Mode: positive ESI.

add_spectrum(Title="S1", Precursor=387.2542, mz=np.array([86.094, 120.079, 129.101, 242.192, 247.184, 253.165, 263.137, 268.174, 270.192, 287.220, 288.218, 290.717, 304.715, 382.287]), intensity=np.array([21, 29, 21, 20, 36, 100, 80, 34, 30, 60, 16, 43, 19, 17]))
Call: Low-mass fragments fit 129.101 C6H13N2O+. Elutes at 205 s.

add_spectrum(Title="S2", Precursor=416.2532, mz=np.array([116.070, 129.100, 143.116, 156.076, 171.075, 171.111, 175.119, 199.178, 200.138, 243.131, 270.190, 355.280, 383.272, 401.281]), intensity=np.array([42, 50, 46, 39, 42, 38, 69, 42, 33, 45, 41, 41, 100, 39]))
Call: Low-mass fragments fit 171.075 C7H11N2O3+, 156.076 C6H10N3O2+, 116.070 C5H10NO2+. Elutes at 203 s.

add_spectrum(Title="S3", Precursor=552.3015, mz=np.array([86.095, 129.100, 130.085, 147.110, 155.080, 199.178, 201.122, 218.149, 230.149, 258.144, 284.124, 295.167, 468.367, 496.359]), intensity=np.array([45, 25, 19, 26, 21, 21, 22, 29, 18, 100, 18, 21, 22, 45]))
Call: Tentative composition C26H42N5O8+. Confidence 0.56. Elutes at 214 s.

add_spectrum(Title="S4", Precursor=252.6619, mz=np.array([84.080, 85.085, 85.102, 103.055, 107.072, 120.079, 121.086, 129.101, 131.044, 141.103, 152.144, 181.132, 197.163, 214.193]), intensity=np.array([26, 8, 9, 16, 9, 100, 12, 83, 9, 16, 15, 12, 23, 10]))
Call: No confident match or formula. Elutes at 209 s.

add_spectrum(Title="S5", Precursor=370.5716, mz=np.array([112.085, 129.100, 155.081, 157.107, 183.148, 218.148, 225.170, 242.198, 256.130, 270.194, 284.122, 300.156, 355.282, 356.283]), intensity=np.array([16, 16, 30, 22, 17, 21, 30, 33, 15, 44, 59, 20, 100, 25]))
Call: Low-mass fragments fit 157.107 C6H13N4O+. Elutes at 214 s.

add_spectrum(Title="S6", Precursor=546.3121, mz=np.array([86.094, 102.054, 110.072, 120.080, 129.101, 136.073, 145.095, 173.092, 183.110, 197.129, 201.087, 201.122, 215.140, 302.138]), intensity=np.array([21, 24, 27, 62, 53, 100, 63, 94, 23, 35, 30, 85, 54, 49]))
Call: Low-mass fragments fit 120.080 C8H10N+, 102.054 C4H8NO2+. Often a marker: 120.080 (phenylalanine immonium); isomers are possible. Elutes at 208 s.

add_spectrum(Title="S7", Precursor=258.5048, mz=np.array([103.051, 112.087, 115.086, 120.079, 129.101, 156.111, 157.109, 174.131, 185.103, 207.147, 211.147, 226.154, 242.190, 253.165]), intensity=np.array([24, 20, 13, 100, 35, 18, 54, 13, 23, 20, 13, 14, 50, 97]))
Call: Not annotated. Elutes at 205 s.

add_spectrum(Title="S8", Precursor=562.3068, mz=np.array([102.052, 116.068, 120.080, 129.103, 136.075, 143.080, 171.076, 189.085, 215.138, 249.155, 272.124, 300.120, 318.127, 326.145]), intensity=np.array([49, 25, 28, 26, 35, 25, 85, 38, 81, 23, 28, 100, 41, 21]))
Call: Tentative composition C24H44N5O10+. Confidence 0.72. Elutes at 206 s.

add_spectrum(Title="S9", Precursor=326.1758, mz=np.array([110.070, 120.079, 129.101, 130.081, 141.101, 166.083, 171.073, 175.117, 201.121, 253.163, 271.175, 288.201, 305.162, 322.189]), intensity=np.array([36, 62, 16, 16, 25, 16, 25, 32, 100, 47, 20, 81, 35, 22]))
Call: Low-mass fragments fit 110.070 C5H8N3+. Often a marker: 110.070 (histidine immonium); isomers are possible. Elutes at 202 s.

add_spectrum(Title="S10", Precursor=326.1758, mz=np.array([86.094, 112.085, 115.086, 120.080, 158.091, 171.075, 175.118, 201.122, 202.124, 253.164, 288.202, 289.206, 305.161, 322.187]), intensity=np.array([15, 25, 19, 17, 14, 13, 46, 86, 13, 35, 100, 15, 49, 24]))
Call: Low-mass fragments fit 120.080 C8H10N+, 115.086 C5H11N2O+. Often a marker: 120.080 (phenylalanine immonium); isomers are possible. Elutes at 204 s.

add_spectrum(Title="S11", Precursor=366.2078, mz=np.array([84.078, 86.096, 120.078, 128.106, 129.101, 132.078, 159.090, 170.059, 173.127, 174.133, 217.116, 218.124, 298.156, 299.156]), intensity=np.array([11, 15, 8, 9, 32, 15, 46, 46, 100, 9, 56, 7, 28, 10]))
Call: Low-mass fragments fit 159.090 C10H11N2+, 86.096 C5H12N+. Often a marker: 159.090 (tryptophan immonium), 86.096 (leucine or isoleucine immonium); isomers are possible. Elutes at 199 s.

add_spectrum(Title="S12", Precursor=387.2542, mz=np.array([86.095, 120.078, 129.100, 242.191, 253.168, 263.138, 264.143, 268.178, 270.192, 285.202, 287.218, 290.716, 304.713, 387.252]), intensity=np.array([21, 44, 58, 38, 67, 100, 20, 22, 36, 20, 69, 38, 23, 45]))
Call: Low-mass fragments fit 86.095 C5H12N+. Often a marker: 86.095 (leucine or isoleucine immonium); isomers are possible. Elutes at 203 s.

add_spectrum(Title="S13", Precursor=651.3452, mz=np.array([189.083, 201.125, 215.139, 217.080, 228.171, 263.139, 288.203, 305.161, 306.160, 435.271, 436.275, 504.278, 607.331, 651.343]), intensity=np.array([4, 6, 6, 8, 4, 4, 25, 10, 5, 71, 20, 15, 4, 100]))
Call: Peaks explained: 504.278 C25H38N5O6+, 217.080 C8H13N2O5+. Ion C29H47N8O9+, likely [M+H]+ of C29H46N8O9; structure open. Confidence 0.81. Elutes at 205 s.

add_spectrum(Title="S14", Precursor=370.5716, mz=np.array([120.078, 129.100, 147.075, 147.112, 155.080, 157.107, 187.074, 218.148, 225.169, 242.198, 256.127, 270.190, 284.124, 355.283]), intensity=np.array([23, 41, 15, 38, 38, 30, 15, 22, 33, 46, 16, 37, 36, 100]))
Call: Low-mass fragments fit 157.107 C6H13N4O+, 147.075 C5H11N2O3+. Elutes at 213 s.

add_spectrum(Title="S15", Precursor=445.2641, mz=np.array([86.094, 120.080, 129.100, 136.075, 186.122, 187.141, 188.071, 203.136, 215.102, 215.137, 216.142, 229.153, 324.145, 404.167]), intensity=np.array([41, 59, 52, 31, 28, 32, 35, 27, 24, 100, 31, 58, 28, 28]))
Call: Ion C20H37N4O7+, likely [M+H]+ of C20H36N4O7; structure open. A better scan would help confirm this. Confidence 0.82. Elutes at 196 s.

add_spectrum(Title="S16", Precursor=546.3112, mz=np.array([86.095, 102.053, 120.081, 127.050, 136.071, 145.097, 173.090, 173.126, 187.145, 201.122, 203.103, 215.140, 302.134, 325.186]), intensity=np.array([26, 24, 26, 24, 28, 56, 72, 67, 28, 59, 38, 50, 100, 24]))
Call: Low-mass fragments fit 173.090 C7H13N2O3+, 86.095 C5H12N+. Often a marker: 86.095 (leucine or isoleucine immonium); isomers are possible. Elutes at 203 s.

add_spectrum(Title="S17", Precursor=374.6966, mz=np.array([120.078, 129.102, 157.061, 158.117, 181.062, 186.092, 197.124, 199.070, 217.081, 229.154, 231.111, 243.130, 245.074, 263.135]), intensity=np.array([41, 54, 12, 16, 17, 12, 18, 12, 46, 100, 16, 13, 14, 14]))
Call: Low-mass fragments fit 158.117 C8H16NO2+. Elutes at 207 s.

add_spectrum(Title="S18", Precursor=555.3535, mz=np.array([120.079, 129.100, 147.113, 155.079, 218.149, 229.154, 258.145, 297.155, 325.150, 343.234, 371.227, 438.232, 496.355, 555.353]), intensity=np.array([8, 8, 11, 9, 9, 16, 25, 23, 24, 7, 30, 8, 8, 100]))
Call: No confident match or formula. Elutes at 211 s.

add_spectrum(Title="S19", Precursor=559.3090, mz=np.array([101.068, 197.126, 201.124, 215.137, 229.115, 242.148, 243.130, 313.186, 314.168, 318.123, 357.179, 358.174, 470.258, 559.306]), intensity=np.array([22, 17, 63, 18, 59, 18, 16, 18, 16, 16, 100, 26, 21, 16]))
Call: Tentative composition C24H43N6O9+. A better scan would help confirm this. Confidence 0.67. Elutes at 194 s.

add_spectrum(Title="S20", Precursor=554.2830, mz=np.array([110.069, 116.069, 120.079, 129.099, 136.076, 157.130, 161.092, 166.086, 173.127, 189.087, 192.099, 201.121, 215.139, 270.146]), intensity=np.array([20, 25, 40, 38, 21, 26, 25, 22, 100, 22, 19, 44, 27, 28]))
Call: Main product ions: 270.146 C17H20NO2+, 201.121 C9H17N2O3+, 173.127 C8H17N2O2+, 136.076 C8H10NO+, 120.079 C8H10N+, 116.069 C5H10NO2+. Ion C25H40N5O9+, likely [M+H]+ of C25H39N5O9; structure open. Confidence 0.75. Elutes at 204 s.

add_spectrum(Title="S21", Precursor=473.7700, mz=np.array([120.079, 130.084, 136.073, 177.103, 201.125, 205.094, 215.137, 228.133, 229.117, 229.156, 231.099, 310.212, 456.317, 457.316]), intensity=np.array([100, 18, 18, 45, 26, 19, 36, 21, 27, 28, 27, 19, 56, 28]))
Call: Low-mass fragments fit 120.079 C8H10N+. Often a marker: 120.079 (phenylalanine immonium); isomers are possible. Elutes at 205 s.

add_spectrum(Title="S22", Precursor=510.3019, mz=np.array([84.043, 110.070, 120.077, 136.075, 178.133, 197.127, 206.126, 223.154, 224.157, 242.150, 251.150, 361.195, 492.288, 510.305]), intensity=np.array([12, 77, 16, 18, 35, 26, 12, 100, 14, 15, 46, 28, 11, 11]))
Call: Losses from the precursor: H2O to 492.288. Ion C23H40N7O6+, likely [M+H]+ of C23H39N7O6; structure open. Confidence 0.85. Elutes at 193 s.

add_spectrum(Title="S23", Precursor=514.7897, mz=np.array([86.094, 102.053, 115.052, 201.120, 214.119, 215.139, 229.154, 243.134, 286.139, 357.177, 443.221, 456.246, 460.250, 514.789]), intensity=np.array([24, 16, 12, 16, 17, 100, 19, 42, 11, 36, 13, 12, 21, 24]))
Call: No confident match or formula. Elutes at 205 s.

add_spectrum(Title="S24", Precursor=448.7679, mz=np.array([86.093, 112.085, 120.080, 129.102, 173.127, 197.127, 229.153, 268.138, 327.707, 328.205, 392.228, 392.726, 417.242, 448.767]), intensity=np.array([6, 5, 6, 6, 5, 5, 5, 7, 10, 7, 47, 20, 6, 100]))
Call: Low-mass fragments fit 129.102 C6H13N2O+, 120.080 C8H10N+, 112.085 C5H10N3+. Elutes at 202 s.

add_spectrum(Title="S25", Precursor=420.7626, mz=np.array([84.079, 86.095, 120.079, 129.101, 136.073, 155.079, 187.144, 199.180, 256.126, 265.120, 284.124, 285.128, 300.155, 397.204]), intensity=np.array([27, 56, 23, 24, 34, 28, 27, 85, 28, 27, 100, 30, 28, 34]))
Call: Low-mass fragments fit 120.079 C8H10N+, 86.095 C5H12N+. Often a marker: 120.079 (phenylalanine immonium), 86.095 (leucine or isoleucine immonium); isomers are possible. Elutes at 194 s.

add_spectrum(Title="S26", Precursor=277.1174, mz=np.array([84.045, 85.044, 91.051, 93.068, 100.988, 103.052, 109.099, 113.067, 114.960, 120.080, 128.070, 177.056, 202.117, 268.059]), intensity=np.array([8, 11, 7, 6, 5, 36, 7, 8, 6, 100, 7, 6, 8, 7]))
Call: Ion C14H17N2O4+, likely [M+H]+ of C14H16N2O4; structure open. Likely class: Carboxylic acids and derivatives. Confidence 0.86. Elutes at 202 s.

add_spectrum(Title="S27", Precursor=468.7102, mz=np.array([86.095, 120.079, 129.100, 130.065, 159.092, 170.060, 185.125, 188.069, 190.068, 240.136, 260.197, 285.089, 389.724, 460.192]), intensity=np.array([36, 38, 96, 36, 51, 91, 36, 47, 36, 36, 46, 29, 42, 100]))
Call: Low-mass fragments fit 130.065 C9H8N+, 86.095 C5H12N+. Often a marker: 130.065 (indole methylene), 86.095 (leucine or isoleucine immonium); isomers are possible. Elutes at 209 s.

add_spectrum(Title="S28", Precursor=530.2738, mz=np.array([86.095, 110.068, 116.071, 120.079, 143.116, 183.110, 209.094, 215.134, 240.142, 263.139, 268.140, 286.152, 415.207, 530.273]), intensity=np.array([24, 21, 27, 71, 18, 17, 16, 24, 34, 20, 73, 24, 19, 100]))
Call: Low-mass fragments fit 120.079 C8H10N+, 86.095 C5H12N+. Often a marker: 120.079 (phenylalanine immonium), 86.095 (leucine or isoleucine immonium); isomers are possible. Elutes at 199 s.

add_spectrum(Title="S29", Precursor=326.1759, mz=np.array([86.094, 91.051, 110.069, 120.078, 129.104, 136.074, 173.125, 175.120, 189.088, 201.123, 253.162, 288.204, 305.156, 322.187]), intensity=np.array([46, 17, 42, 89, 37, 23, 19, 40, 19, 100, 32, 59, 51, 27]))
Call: No confident match or formula. Elutes at 200 s.

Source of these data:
Organism or sample type: Homo sapiens
Acquired on: maXis
Sample metadata: clinical group: cystic fibrosis; extract: ethyl acetate and methanol; material: sputum; method: Bruker maXis Impact II, C18 reversed-phase LC-MS/MS
Study: Longitudinal CF Sputum Samples
Tags: Cystic Fibrosis
